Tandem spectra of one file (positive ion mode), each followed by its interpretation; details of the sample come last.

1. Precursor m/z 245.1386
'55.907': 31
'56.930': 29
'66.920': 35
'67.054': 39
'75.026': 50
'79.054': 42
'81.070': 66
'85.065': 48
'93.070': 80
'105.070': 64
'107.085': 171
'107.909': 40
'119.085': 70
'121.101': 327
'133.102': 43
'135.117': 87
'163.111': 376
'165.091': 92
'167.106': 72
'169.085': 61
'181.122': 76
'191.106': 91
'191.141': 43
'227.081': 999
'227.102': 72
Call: Ion formula probably C12H21O5+. This scan alone may not settle the call. tR 9.3 min.

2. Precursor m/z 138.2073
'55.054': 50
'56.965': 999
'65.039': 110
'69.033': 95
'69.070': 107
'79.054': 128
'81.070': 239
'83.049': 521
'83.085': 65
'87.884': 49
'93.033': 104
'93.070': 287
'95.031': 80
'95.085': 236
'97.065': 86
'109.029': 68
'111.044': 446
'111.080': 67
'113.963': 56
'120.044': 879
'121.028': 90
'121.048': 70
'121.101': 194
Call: Not annotated. tR 9.3 min.

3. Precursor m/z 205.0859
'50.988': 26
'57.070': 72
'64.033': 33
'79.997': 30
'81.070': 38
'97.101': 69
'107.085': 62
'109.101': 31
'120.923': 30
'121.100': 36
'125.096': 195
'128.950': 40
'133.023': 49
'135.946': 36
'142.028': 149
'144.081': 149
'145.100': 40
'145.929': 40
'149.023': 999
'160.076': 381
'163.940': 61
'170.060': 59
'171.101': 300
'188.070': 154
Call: Ion formula probably C12H13O3+. tR 9.4 min.

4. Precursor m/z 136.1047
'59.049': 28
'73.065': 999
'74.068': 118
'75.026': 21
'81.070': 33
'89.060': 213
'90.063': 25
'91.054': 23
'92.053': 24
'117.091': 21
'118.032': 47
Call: Likely 2-(2-Ethoxyethoxy)ethanol, CCOCCOCCO (C6H14O3, [M+H]+). The selected precursor is its M+1 isotope peak. Confidence 0.76. tR 9.4 min.

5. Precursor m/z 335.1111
'99.044': 72 = C5H7O2+
'127.039': 999 = C6H7O3+
'131.049': 284 = C9H7O+
'131.159': 30
'133.029': 42 = C8H5O2+
'133.065': 36
'137.059': 126 = C8H9O2+
'144.081': 210
'149.059': 31
'153.054': 25
'155.034': 461 = C7H7O4+
'160.039': 68
'160.076': 66
'161.060': 58 = C10H9O2+
'162.067': 357 = C10H10O2+•
'163.075': 168 = C10H11O2+
'167.034': 50 = C8H7O4+
'204.876': 32
'288.702': 40
Call: Likely formula C17H18O7 ([M+H]+, ion C17H19O7+). This scan alone may not settle the call. Confidence 0.81. tR 9.4 min.

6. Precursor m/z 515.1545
'123.044': 999 = C7H7O2+
'124.047': 35
'139.039': 160 = C7H7O3+
'151.039': 545 = C8H7O3+
'181.049': 109 = C9H9O4+
'191.033': 116 = C10H7O4+
'225.075': 124 = C11H13O5+
Call: Ion formula probably C26H27O11+. Confidence 0.83. tR 9.4 min.

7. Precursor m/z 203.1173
'125.860': 23
'133.002': 25
'136.032': 41
'136.044': 23
'139.168': 73
'139.180': 27
'144.080': 999 = C10H10N+ loss of C2H5NO
'144.928': 38
'145.084': 65
'150.148': 25
'151.039': 75
'152.854': 26
'152.868': 32
'186.091': 36
Call: Tentatively N-Acetyltryptamine, CC(=O)NCCc1c[nH]c2ccccc12 (C12H14N2O, [M+H]+). Confidence 0.70. tR 9.4 min.
Possible structures for C12H14N2O [M+H]+ (probability): 70% N-Acetyltryptamine, CC(=O)NCCc1c[nH]c2ccccc12 | 30% other

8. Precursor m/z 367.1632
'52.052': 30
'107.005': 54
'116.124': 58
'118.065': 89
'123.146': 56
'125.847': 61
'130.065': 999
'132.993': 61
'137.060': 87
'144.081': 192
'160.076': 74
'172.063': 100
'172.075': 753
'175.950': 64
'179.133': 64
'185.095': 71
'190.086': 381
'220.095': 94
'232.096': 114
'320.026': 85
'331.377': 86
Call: Fragments with one fitting formula: 144.081 C10H10N+, 130.065 C9H8N+, 118.065 C8H8N+. Often a marker: 130.065 (indole methylene); isomers are possible. tR 9.4 min.

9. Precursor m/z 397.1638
'60.974': 36
'65.913': 45
'72.046': 42
'82.935': 40
'95.049': 86 = C6H7O+
'119.049': 54 = C8H7O+
'123.044': 657 = C7H7O2+
'124.039': 999
'133.064': 55 = C9H9O+
'137.060': 392 = C8H9O2+
'147.044': 248 = C9H7O2+
'151.075': 73 = C9H11O2+
'155.070': 182 = C8H11O3+
'160.076': 236
'161.059': 181 = C10H9O2+
'162.067': 339 = C10H10O2+•
'163.073': 49
'167.070': 97 = C9H11O3+
'181.051': 56
'183.065': 84 = C9H11O4+
'193.000': 46
'213.091': 79 = C14H13O2+
'233.079': 55
'243.102': 69 = C15H15O3+
'249.988': 47
'273.112': 233 = C16H17O4+
'274.076': 49
Call: Ion formula probably C23H25O6+. This scan alone may not settle the call. Confidence 0.79. tR 9.4 min.

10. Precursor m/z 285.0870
'160.075': 69 = C10H10NO+
'161.096': 24
'176.070': 21
'201.066': 134 = C11H9N2O2+ loss of C4H4O2
'229.061': 59 = C12H9N2O3+ loss of C3H4O
'239.081': 937 = C14H11N2O2+ loss of CH2O2
'240.085': 80
'243.113': 95
'253.086': 29
'254.102': 26
'267.077': 999 = C15H11N2O3+ loss of H2O
'267.112': 645
'268.080': 80
'268.117': 69
'270.099': 109
'285.087': 470 = precursor
Call: Likely formula C15H12N2O4 ([M+H]+, ion C15H13N2O4+). Confidence 0.79. tR 9.4 min.

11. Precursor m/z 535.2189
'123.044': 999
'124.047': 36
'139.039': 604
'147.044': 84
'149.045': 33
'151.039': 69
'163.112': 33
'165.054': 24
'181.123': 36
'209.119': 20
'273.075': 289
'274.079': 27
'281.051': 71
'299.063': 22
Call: Fragments with one fitting formula: 139.039 C7H7O3+, 123.044 C7H7O2+. tR 9.4 min.

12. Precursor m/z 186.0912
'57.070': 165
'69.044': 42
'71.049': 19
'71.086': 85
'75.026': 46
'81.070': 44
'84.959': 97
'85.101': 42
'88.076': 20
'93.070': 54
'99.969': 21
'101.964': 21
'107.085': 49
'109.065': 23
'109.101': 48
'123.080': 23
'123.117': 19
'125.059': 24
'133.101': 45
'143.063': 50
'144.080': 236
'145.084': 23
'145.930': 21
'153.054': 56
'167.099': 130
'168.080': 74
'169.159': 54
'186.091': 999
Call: Likely formula C12H11NO ([M+H]+, ion C12H12NO+). tR 9.4 min.

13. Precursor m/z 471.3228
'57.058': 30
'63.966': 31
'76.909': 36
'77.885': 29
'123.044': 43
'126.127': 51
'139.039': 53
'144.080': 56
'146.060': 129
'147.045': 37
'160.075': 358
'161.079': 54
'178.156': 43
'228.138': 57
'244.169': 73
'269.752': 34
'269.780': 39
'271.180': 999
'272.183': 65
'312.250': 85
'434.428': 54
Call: Fragments with one fitting formula: 144.080 C10H10N+, 139.039 C7H7O3+, 126.127 C8H16N+. tR 9.4 min.

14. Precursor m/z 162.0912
'89.060': 23
'103.054': 21
'105.033': 34
'130.056': 22
'130.066': 29
'131.049': 84 = C9H7O+ loss of CH5N
'132.990': 26
'133.002': 24
'134.060': 27
'136.026': 48
'136.037': 31
'139.165': 77
'144.080': 999 = C10H10N+ loss of H2O
'145.084': 100
'151.031': 34
'160.107': 24
'162.090': 109 = precursor
Call: Ion formula probably C10H12NO+. This ion alone may not settle the call. Confidence 0.88. tR 9.5 min.

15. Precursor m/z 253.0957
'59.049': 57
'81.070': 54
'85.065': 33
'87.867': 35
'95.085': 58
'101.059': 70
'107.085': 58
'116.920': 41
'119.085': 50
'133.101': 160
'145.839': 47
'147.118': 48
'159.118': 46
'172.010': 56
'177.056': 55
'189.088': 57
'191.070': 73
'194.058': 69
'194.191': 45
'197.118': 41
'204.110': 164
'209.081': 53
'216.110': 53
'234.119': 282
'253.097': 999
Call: Fragments with one fitting formula: 133.101 C10H13+, 119.085 C9H11+, 107.085 C8H11+, 95.085 C7H11+, 81.070 C6H9+, 59.049 C3H7O+. tR 9.5 min.

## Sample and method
Organisms in the study include: Aspergillaceae sp., Meruliaceae sp.
Acquired on: Q Exactive Plus
Extract: 50/50 methanol/water
Material: unwetted wood shavings
Title: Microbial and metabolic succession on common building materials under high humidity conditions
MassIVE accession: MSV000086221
